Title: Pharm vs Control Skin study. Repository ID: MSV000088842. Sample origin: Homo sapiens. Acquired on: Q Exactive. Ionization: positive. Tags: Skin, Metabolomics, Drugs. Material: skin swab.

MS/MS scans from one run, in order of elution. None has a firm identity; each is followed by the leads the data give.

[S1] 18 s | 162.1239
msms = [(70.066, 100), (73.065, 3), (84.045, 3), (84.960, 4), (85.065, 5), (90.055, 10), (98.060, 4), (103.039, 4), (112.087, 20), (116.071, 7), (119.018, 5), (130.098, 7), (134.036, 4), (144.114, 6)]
C6H16N3O2+; most likely C6H15N3O2 as [M+H]+. No structure assigned.
Fragment ions: 70.066 C4H8N+ (loss of C2H8N2O2); 85.065 C5H9O+ (loss of CH7N3O); 90.055 C3H8NO2+ (loss of C3H8N2); 98.060 C5H8NO+ (loss of CH8N2O); 112.087 C5H10N3+ (loss of CH6O2); 116.071 C5H10NO2+ (loss of CH6N2); 130.098 C5H12N3O+ (loss of CH4O); 144.114 C6H14N3O+ (loss of H2O)

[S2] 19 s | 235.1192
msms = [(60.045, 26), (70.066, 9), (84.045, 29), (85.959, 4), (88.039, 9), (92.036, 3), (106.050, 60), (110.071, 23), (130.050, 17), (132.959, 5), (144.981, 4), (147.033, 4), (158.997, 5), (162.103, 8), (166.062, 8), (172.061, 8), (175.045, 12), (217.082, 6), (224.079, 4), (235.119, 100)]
Composition C11H15N4O2+; not identified further. Class: Carboxylic acids and derivatives.
Fragment ions: 60.045 C2H6NO+; 70.066 C4H8N+; 84.045 C4H6NO+; 88.039 C3H6NO2+; 110.071 C5H8N3+; 162.103 C9H12N3+ (loss of C2H3NO2); 166.062 C7H8N3O2+ (loss of C4H7N); 235.119 C11H15N4O2+ precursor

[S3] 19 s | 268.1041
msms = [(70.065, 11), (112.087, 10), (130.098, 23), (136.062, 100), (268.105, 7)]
[M+H]+ of C10H13N5O4; a weak lead is Adenosine, Nc1ncnc2c1ncn2C1OC(CO)C(O)C1O or something close to it.
Candidates for C10H13N5O4 [M+H]+, with the chance of each: Adenosine, Nc1ncnc2c1ncn2C1OC(CO)C(O)C1O, p=17%; none of these, p=83%
Fragment ions: 70.065 C4H8N+; 112.087 C5H10N3+; 136.062 C5H6N5+; 268.105 C10H14N5O4+ precursor

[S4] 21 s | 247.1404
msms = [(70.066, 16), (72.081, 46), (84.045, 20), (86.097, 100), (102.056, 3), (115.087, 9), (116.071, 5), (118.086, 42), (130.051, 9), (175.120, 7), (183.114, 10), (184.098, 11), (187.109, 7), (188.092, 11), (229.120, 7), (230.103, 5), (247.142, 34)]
Tentative composition C9H19N4O4+. Class: Carboxylic acids and derivatives.
Fragment ions: 70.066 C4H8N+; 72.081 C4H10N+; 84.045 C4H6NO+; 86.097 C5H12N+; 115.087 C5H11N2O+; 116.071 C5H10NO2+; 118.086 C5H12NO2+; 130.051 C5H8NO3+; 175.120 C6H15N4O2+ (loss of C3H4O2); 188.092 C8H14NO4+ (loss of CH5N3); 247.142 C9H19N4O4+ precursor

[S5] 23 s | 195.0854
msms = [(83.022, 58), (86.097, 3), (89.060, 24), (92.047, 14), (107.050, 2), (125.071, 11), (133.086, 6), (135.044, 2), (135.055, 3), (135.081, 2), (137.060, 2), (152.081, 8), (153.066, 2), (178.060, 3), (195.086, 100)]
C6H12N4NaO2+; most likely C6H12N4O2 as [M+Na]+. No structure assigned.
Candidates for C6H12N4O2 [M+Na]+, with the chance of each: NC(=O)NC1CCCN1C(N)=O (in silico), p=16%; Crotonylidene diurea, CC1CC(NC(N)=O)NC(=O)N1, p=10%; none of these, p=74%
Fragment ions: 86.097 C5H12N+; 89.060 C4H9O2+; 92.047 C4H7NNa+; 125.071 C6H9N2O+ (loss of H3N2NaO); 178.060 C6H9N3NaO2+ (loss of NH3); 195.086 C6H12N4NaO2+ precursor

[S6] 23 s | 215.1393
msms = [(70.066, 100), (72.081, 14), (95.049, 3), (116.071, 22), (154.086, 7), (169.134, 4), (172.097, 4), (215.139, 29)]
C10H19N2O3+; most likely C10H18N2O3 as [M+H]+. No structure assigned. Class: Carboxylic acids and derivatives.
Candidates for C10H18N2O3 [M+H]+, with the chance of each: H-Pro-Val-OH, CC(C)C(NC(=O)C1CCCN1)C(=O)O, p=11%; none of these, p=89%
Fragment ions: 70.066 C4H8N+; 72.081 C4H10N+; 116.071 C5H10NO2+ (loss of C5H9NO); 154.086 C8H12NO2+ (loss of C2H7NO); 215.139 C10H19N2O3+ precursor

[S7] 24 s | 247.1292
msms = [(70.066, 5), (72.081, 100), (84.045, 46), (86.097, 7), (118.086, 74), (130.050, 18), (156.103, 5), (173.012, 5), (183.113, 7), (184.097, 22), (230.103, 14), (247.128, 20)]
Likely gamma-glutamylvaline, CC(C)C(NC(=O)CCC(N)C(=O)O)C(=O)O (C10H18N2O5, [M+H]+). Class: Carboxylic acids and derivatives.
Candidates for C10H18N2O5 [M+H]+, with the chance of each: gamma-glutamylvaline, CC(C)C(NC(=O)CCC(N)C(=O)O)C(=O)O, p=71%; 2-amino-5-[[(1S)-1-carboxybutyl]amino]-5-oxopentanoic acid, CCCC(NC(=O)CCC(N)C(=O)O)C(=O)O, p=4%; none of these, p=25%
Fragment ions: 70.066 C4H8N+; 72.081 C4H10N+ valine immonium; 84.045 C4H6NO+; 86.097 C5H12N+; 118.086 C5H12NO2+ (piece *NC(C(=O)O)C(C)C); 130.050 C5H8NO3+ (piece *C(=O)CCC(N)C(=O)O); 156.103 C8H14NO2+ (loss of C2H5NO3); 183.113 C9H15N2O2+ (loss of CH2O2 + H2O); 184.097 C9H14NO3+ (loss of CH5NO2); 230.103 C10H16NO5+ (loss of NH3); 247.128 C10H19N2O5+ precursor

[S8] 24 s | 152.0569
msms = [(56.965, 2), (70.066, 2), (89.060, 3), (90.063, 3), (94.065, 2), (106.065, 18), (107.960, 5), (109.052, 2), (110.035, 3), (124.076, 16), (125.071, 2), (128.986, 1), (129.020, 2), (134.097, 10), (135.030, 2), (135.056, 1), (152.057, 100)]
Composition C5H6N5O+; not identified further.

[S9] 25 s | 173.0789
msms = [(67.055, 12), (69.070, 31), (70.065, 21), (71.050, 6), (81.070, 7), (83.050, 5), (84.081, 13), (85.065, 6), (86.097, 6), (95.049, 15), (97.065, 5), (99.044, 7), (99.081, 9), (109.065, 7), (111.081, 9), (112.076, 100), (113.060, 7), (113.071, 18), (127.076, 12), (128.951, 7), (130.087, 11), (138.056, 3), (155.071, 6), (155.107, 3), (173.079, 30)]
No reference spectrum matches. No formula scored well. Small ions: 113.071 C5H9N2O+, 99.044 C5H7O2+, 85.065 C5H9O+, 70.065 C4H8N+. Possible markers: 70.065 (proline immonium).

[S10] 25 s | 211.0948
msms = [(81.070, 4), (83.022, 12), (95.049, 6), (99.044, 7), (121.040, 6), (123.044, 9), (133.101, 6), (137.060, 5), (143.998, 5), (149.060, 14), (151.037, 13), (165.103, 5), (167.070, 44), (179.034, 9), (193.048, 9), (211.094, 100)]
Tentative composition C9H16NaO4+. This ion alone may not settle the call.

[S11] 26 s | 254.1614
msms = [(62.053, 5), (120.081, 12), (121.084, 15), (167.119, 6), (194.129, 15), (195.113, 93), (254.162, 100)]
[M+H]+ of C11H19N5O2; a weak lead is Verpacamide A, NC(N)=NCCCC1NC(=O)C2CCCN2C1=O or something close to it. Class: Carboxylic acids and derivatives.
Candidates for C11H19N5O2 [M+H]+, with the chance of each: Verpacamide A, NC(N)=NCCCC1NC(=O)C2CCCN2C1=O, p=57%; none of these, p=43%
Fragment ions: 120.081 C8H10N+; 167.119 C9H15N2O+ (loss of C2H5N3O); 194.129 C10H16N3O+ (loss of CH4N2O); 195.113 C10H15N2O2+ (loss of CH5N3); 254.162 C11H20N5O2+ precursor

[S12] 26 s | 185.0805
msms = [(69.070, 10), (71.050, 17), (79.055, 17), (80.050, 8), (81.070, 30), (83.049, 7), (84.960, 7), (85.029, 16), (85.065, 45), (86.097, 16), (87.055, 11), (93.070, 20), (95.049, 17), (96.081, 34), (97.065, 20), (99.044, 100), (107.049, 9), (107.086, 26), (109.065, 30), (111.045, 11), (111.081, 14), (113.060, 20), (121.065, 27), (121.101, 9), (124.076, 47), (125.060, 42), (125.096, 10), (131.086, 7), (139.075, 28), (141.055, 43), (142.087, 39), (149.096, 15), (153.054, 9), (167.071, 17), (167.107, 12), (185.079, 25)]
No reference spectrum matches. No formula scored well. Neutral losses: H2O to 167.071, CH2O2 to 139.075, C2H4O2 to 125.060, CH2O2 + H2O to 121.065. Small ions: 167.071 C9H11O3+, 141.055 C7H9O3+, 131.086 C10H11+, 125.096 C8H13O+, 125.060 C7H9O2+, 124.076 C7H10NO+, 121.065 C8H9O+, 113.060 C6H9O2+, 111.081 C7H11O+, 111.045 C6H7O2+, 109.065 C7H9O+, 107.086 C8H11+, 107.049 C7H7O+, 99.044 C5H7O2+, 97.065 C6H9O+, 95.049 C6H7O+, 93.070 C7H9+, 85.065 C5H9O+, 85.029 C4H5O2+, 83.049 C5H7O+, 81.070 C6H9+, 80.050 C5H6N+, 79.055 C6H7+, 71.050 C4H7O+, 69.070 C5H9+.

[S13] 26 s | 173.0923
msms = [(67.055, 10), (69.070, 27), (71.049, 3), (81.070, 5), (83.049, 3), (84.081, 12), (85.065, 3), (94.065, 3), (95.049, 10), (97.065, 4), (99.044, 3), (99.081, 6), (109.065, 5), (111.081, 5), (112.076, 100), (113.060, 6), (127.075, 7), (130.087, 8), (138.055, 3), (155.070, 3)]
C7H13N2O3+; most likely C7H12N2O3 as [M+H]+. No structure assigned.
Fragment ions: 67.055 C5H7+; 69.070 C5H9+; 81.070 C6H9+ (loss of CH4N2O3); 84.081 C5H10N+ (loss of C2H3NO3); 95.049 C6H7O+ (loss of CH6N2O2); 99.081 C6H11O+ (loss of CH2N2O2); 112.076 C6H10NO+ (loss of CH3NO2); 113.060 C6H9O2+ (loss of CH4N2O); 130.087 C6H12NO2+ (loss of HNCO)

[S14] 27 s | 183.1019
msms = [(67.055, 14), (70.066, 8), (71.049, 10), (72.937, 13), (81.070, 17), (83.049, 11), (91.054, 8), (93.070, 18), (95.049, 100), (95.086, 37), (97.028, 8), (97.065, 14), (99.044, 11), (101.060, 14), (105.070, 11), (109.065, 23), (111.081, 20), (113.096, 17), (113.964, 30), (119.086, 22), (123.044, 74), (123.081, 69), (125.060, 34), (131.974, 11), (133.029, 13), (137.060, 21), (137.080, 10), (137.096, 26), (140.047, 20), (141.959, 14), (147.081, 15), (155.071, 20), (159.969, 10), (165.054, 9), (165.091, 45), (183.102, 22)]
Composition C10H15O3+; not identified further. A better scan would help confirm this.
Fragment ions: 67.055 C5H7+; 71.049 C4H7O+; 81.070 C6H9+; 83.049 C5H7O+; 91.054 C7H7+ (loss of C3H8O3); 93.070 C7H9+ (loss of C3H6O3); 95.049 C6H7O+ (loss of C4H8O2); 95.086 C7H11+ (loss of C3H4O3); 97.028 C5H5O2+ (loss of C5H10O); 97.065 C6H9O+ (loss of C4H6O2); 99.044 C5H7O2+ (loss of C5H8O); 101.060 C5H9O2+ (loss of C5H6O); 105.070 C8H9+ (loss of C2H6O3); 109.065 C7H9O+ (loss of C3H6O2); 111.081 C7H11O+ (loss of C3H4O2); 113.096 C7H13O+ (loss of C3H2O2); 119.086 C9H11+ (loss of CH2O2 + H2O); 123.044 C7H7O2+ (loss of C3H8O); 123.081 C8H11O+ (loss of C2H4O2); 125.060 C7H9O2+ (loss of C3H6O); 137.060 C8H9O2+ (loss of C2H6O); 137.096 C9H13O+ (loss of CH2O2); 140.047 C7H8O3+•; 147.081 C10H11O+ (loss of 2 H2O); 155.071 C8H11O3+ (loss of C2H4); 165.091 C10H13O2+ (loss of H2O); 183.102 C10H15O3+ precursor

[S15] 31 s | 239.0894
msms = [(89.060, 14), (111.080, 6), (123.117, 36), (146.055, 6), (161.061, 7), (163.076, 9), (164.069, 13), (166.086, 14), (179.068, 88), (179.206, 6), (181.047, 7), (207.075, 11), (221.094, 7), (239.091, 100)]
C10H16NaO5+; most likely C10H16O5 as [M+Na]+. No structure assigned.
Fragment ions: 89.060 C4H9O2+; 111.080 C7H11O+; 161.061 C10H9O2+ (loss of H7NaO3); 163.076 C10H11O2+ (loss of H5NaO3); 179.068 C8H12NaO3+ (loss of C2H4O2); 181.047 C7H10NaO4+ (loss of C3H6O); 239.091 C10H16NaO5+ precursor

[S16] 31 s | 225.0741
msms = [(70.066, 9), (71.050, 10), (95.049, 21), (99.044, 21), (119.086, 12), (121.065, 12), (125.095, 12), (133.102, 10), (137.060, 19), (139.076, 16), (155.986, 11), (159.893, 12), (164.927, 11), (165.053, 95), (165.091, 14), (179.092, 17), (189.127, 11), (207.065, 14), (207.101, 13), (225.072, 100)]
Tentative composition C9H14NaO5+. This ion alone may not settle the call.
Fragment ions: 71.050 C4H7O+; 95.049 C6H7O+; 99.044 C5H7O2+; 121.065 C8H9O+; 137.060 C8H9O2+ (loss of CH5NaO3); 139.076 C8H11O2+ (loss of CH3NaO3); 165.053 C7H10NaO3+ (loss of C2H4O2); 225.072 C9H14NaO5+ precursor
